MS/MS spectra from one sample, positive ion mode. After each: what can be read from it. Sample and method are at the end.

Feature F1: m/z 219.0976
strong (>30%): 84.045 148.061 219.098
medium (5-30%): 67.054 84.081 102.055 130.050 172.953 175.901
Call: Likely Alanine glutamate, CC(N)C(=O)NC(CCC(=O)O)C(=O)O or a close isomer (C8H14N2O5, [M+H]+). Class: Carboxylic acids and derivatives. It comes off at 1.5 min.
Peaks:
- m/z 67.054 C5H7+
- m/z 84.045 C4H6NO+
- m/z 84.081 C5H10N+
- m/z 102.055 C4H8NO2+
- m/z 130.050 C5H8NO3+ loss of C3H7NO2
- m/z 148.061 C5H10NO4+ loss of C3H5NO
- m/z 219.098 precursor
Candidates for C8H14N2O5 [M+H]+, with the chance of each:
- Alanine glutamate, CC(N)C(=O)NC(CCC(=O)O)C(=O)O: 80%
- something else: 20%

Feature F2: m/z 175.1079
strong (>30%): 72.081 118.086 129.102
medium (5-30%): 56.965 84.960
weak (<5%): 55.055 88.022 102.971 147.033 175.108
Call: Likely Gly-Val, CC(C)C(NC(=O)CN)C(=O)O or a close isomer (C7H14N2O3, [M+H]+). Class: Carboxylic acids and derivatives. It comes off at 3.1 min.
Peaks:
- m/z 55.055 C4H7+
- m/z 72.081 C4H10N+
- m/z 118.086 C5H12NO2+ loss of C2H3NO
- m/z 129.102 C6H13N2O+ loss of CH2O2
- m/z 175.108 precursor
Candidates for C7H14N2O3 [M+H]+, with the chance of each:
- Gly-Val, CC(C)C(NC(=O)CN)C(=O)O: 79%
- something else: 21%

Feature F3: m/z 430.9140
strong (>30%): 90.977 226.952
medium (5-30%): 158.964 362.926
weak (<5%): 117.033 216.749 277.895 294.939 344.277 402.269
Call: Reads as inorganic or metal-containing ion. It comes off at 1.2 min.

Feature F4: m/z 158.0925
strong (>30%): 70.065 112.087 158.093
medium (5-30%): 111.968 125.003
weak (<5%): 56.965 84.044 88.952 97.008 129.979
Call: C6H12N3O2+; most likely C6H11N3O2 as [M+H]+. No structure assigned. This scan alone may not settle the call. It comes off at 2.7 min.
Peaks:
- m/z 70.065 C4H8N+ loss of C2H4N2O2
- m/z 84.044 C4H6NO+ loss of C2H6N2O
- m/z 112.087 C5H10N3+ loss of CH2O2
- m/z 158.093 precursor

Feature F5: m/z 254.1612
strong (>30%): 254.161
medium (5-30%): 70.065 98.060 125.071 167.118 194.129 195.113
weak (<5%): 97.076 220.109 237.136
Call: [M+H]+ of C11H19N5O2; a weak lead is Verpacamide A, NC(N)=NCCCC1NC(=O)C2CCCN2C1=O or something close to it. Class: Carboxylic acids and derivatives. It comes off at 2.9 min.
Peaks:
- m/z 70.065 C4H8N+
- m/z 97.076 C5H9N2+
- m/z 98.060 C5H8NO+
- m/z 125.071 C6H9N2O+
- m/z 167.118 C9H15N2O+ loss of C2H5N3O
- m/z 194.129 C10H16N3O+ loss of CH4N2O
- m/z 195.113 C10H15N2O2+ loss of CH5N3
- m/z 237.136 C11H17N4O2+ loss of NH3
- m/z 254.161 precursor
Candidates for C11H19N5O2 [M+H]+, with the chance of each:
- Verpacamide A, NC(N)=NCCCC1NC(=O)C2CCCN2C1=O: 68%
- something else: 32%

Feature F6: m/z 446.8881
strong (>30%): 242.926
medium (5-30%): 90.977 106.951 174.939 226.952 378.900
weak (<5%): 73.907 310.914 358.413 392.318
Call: Reads as inorganic or metal-containing ion. It comes off at 1.2 min.

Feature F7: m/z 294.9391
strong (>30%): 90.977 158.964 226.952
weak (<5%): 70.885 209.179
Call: Reads as inorganic or metal-containing ion. It comes off at 1.2 min.

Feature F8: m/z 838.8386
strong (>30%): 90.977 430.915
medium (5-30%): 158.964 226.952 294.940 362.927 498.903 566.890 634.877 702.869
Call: Reads as salt cluster ion (C12H8O20F6Na11+). It comes off at 1.2 min.

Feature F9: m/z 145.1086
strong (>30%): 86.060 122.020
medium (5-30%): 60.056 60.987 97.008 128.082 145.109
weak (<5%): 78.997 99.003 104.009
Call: [M+H]+ of C5H12N4O; best candidate, uncertain: 4-guanidinobutanamide, NC(=O)CCCN=C(N)N. It comes off at 1.5 min.
Peaks:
- m/z 86.060 C4H8NO+ loss of CH5N3
- m/z 128.082 C5H10N3O+ loss of NH3
- m/z 145.109 precursor
Candidates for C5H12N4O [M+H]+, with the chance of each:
- 4-guanidinobutanamide, NC(=O)CCCN=C(N)N: 52%
- 4-(hydrazinylmethylideneamino)butanamide, NN=CNCCCC(N)=O: 7%
- something else: 41%

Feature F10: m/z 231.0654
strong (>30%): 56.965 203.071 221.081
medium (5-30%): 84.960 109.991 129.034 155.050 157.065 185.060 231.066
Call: Best ion formula, uncertain: C13H11O4+. This spectrum alone may not be enough to confirm it. It comes off at 1.1 min.
Peaks:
- m/z 129.034 C9H5O+
- m/z 155.050 C11H7O+ loss of C2H4O3
- m/z 157.065 C11H9O+ loss of C2H2O3
- m/z 185.060 C12H9O2+ loss of CH2O2
- m/z 203.071 C12H11O3+ loss of CO
- m/z 231.066 precursor

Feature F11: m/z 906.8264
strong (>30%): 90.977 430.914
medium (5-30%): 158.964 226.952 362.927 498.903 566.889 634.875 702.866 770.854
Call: Reads as salt cluster ion (C13H13O26Na14+). It comes off at 1.2 min.

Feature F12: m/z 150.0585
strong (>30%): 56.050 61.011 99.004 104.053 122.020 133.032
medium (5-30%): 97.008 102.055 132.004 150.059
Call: Composition C5H12NO2S+; not identified further. Class: Carboxylic acids and derivatives. It comes off at 2.1 min.
Peaks:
- m/z 56.050 C3H6N+ loss of C2H6O2S
- m/z 61.011 C2H5S+ loss of C3H7NO2
- m/z 102.055 C4H8NO2+ loss of CH4S
- m/z 104.053 C4H10NS+ loss of CH2O2
- m/z 133.032 C5H9O2S+ loss of NH3
- m/z 150.059 precursor

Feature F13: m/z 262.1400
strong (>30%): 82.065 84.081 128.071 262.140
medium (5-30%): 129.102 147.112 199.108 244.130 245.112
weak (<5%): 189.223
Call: [M+H]+ of C10H19N3O5; a weak lead is CC(NC(=O)C(N)CCCC(N)C(=O)O)C(=O)O or something close to it. Class: Carboxylic acids and derivatives. It comes off at 1.3 min.
Peaks:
- m/z 82.065 C5H8N+
- m/z 84.081 C5H10N+
- m/z 128.071 C6H10NO2+
- m/z 129.102 C6H13N2O+
- m/z 147.112 C6H15N2O2+
- m/z 199.108 C9H15N2O3+ loss of CH5NO2
- m/z 244.130 C10H18N3O4+ loss of H2O
- m/z 262.140 precursor
Candidates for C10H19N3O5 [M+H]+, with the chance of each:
- CC(NC(=O)C(N)CCCC(N)C(=O)O)C(=O)O: 53%
- something else: 47%

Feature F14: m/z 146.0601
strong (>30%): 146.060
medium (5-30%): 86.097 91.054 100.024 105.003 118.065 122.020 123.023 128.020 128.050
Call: Composition C9H8NO+; not identified further. It comes off at 3.3 min.

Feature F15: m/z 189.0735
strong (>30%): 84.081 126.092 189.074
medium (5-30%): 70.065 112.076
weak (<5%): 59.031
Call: By mass alone: 112.076 C6H10NO+, 84.081 C5H10N+, 70.065 C4H8N+. Often a marker: 84.081 (lysine or pipecolate immonium); isomers are possible. It comes off at 2.2 min.

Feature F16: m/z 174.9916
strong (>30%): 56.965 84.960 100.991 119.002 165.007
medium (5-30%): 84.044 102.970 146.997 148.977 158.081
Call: Reads as calcium adduct ion (CaC4H7O5+). It comes off at 2.3 min.

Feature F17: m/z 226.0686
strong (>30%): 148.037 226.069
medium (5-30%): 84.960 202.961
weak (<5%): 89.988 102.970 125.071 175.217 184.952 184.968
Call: Best ion formula, uncertain: C8H13NNaO5+. Another ion of the same compound would help confirm this. It comes off at 3.2 min.
Peaks:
- m/z 148.037 C6H7NNaO2+ loss of C2H6O3
- m/z 226.069 precursor

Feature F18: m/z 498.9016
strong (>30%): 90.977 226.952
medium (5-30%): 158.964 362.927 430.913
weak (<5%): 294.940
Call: Reads as inorganic or metal-containing ion. It comes off at 1.2 min.

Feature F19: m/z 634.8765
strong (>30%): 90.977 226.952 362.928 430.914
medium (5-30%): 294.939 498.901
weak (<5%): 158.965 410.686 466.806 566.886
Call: Reads as inorganic or metal-containing ion. It comes off at 1.2 min.

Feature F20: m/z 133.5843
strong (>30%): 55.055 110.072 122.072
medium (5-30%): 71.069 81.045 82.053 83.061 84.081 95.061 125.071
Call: Unassigned. It comes off at 1.1 min.

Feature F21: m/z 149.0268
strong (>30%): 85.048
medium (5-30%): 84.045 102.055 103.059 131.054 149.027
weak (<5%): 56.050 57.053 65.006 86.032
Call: Composition C5H9O3S+; not identified further. Another ion of the same compound would help confirm this. Some main peaks are unassigned, so the spectrum may be mixed. It comes off at 1.4 min.

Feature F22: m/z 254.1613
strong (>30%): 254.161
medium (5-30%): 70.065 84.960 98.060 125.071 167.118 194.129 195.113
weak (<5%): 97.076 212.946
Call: [M+H]+ of C11H19N5O2; a weak lead is Verpacamide A, NC(N)=NCCCC1NC(=O)C2CCCN2C1=O or something close to it. Class: Carboxylic acids and derivatives. It comes off at 2.2 min.
Peaks:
- m/z 70.065 C4H8N+
- m/z 97.076 C5H9N2+
- m/z 98.060 C5H8NO+
- m/z 125.071 C6H9N2O+
- m/z 167.118 C9H15N2O+ loss of C2H5N3O
- m/z 194.129 C10H16N3O+ loss of CH4N2O
- m/z 195.113 C10H15N2O2+ loss of CH5N3
- m/z 254.161 precursor
Candidates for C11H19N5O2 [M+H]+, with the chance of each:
- Verpacamide A, NC(N)=NCCCC1NC(=O)C2CCCN2C1=O: 63%
- something else: 37%

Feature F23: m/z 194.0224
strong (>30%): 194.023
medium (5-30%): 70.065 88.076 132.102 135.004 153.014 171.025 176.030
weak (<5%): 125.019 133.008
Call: By mass alone: 70.065 C4H8N+. Often a marker: 70.065 (proline immonium); isomers are possible. It comes off at 2.2 min.

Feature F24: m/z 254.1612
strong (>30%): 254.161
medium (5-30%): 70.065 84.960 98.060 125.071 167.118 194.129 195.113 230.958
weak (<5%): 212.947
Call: [M+H]+ of C11H19N5O2; a weak lead is Verpacamide A, NC(N)=NCCCC1NC(=O)C2CCCN2C1=O or something close to it. Class: Carboxylic acids and derivatives. It comes off at 3.6 min.
Peaks:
- m/z 70.065 C4H8N+
- m/z 98.060 C5H8NO+
- m/z 125.071 C6H9N2O+
- m/z 167.118 C9H15N2O+ loss of C2H5N3O
- m/z 194.129 C10H16N3O+ loss of CH4N2O
- m/z 195.113 C10H15N2O2+ loss of CH5N3
- m/z 254.161 precursor
Candidates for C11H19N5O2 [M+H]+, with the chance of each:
- Verpacamide A, NC(N)=NCCCC1NC(=O)C2CCCN2C1=O: 63%
- something else: 37%

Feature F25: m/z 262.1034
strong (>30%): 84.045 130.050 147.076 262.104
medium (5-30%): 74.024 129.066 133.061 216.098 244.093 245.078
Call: [M+H]+ of C9H15N3O6; a weak lead is NC(=O)CCC(NC(=O)CC(N)C(=O)O)C(=O)O or something close to it. It comes off at 1.4 min.
Peaks:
- m/z 74.024 C2H4NO2+
- m/z 84.045 C4H6NO+
- m/z 129.066 C5H9N2O2+
- m/z 130.050 C5H8NO3+
- m/z 133.061 C4H9N2O3+
- m/z 147.076 C5H11N2O3+
- m/z 216.098 C8H14N3O4+ loss of CH2O2
- m/z 244.093 C9H14N3O5+ loss of H2O
- m/z 245.078 C9H13N2O6+ loss of NH3
- m/z 262.104 precursor
Candidates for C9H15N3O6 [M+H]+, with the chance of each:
- NC(=O)CCC(NC(=O)CC(N)C(=O)O)C(=O)O: 27%
- aspartylglutamine, NC(=O)CCC(NC(=O)C(N)CC(=O)O)C(=O)O: 12%
- gamma-Glutamylasparagine, NC(=O)CC(NC(=O)CCC(N)C(=O)O)C(=O)O: 6%
- something else: 55%

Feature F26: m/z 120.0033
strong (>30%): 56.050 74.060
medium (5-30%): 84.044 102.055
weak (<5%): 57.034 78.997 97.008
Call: Not annotated. It comes off at 1.3 min.

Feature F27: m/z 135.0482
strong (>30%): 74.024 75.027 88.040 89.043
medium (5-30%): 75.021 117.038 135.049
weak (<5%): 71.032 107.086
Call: C5H11O2S+; most likely C5H10O2S as [M+H]+. No structure assigned. It comes off at 1.3 min.
Peaks:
- m/z 75.027 C3H7S+ loss of C2H4O2
- m/z 89.043 C4H9S+ loss of CH2O2
- m/z 117.038 C5H9OS+ loss of H2O
- m/z 135.049 precursor
Candidates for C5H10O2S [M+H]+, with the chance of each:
- Methyl 3-(methylthio)propionate, COC(=O)CCSC: 10%
- something else: 90%

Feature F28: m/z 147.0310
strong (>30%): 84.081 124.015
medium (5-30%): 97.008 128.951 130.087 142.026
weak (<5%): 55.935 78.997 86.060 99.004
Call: Not annotated. It comes off at 1.6 min.

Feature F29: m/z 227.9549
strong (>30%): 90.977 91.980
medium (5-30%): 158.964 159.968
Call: Reads as inorganic or metal-containing ion. It comes off at 1.2 min.

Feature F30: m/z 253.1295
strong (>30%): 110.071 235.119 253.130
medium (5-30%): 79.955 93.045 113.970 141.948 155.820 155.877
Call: [M+H]+ of C11H16N4O3; a weak lead is Histidylproline, NC(Cc1c[nH]cn1)C(=O)N1CCCC1C(=O)O or something close to it. Class: Carboxylic acids and derivatives. It comes off at 1.4 min.
Peaks:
- m/z 93.045 C5H5N2+
- m/z 110.071 C5H8N3+
- m/z 235.119 C11H15N4O2+ loss of H2O
- m/z 253.130 precursor
Candidates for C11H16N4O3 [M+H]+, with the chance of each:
- Histidylproline, NC(Cc1c[nH]cn1)C(=O)N1CCCC1C(=O)O: 52%
- Pro-His, O=C(O)C(Cc1cnc[nH]1)NC(=O)C1CCCN1: 3%
- something else: 45%

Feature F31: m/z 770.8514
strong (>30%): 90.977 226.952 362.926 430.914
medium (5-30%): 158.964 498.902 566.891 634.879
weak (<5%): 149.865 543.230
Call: Reads as salt cluster ion (C11H7O18F6Na10+). It comes off at 1.2 min.

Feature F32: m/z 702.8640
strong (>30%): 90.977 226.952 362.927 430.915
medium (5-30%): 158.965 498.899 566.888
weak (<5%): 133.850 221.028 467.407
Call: Reads as salt cluster ion (C10H10O20Na11+). It comes off at 1.2 min.

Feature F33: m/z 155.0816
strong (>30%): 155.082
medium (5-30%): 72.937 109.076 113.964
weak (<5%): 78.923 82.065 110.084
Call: C7H11N2O2+; most likely C7H10N2O2 as [M+H]+. No structure assigned. It comes off at 2.5 min.

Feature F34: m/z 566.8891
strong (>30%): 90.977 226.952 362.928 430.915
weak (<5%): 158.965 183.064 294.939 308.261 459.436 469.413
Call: Reads as inorganic or metal-containing ion. It comes off at 1.2 min.

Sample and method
Organism: Camellia sinensis
MS platform: Thermo Q-Exactive Focus
Material: dark tea leaves
Data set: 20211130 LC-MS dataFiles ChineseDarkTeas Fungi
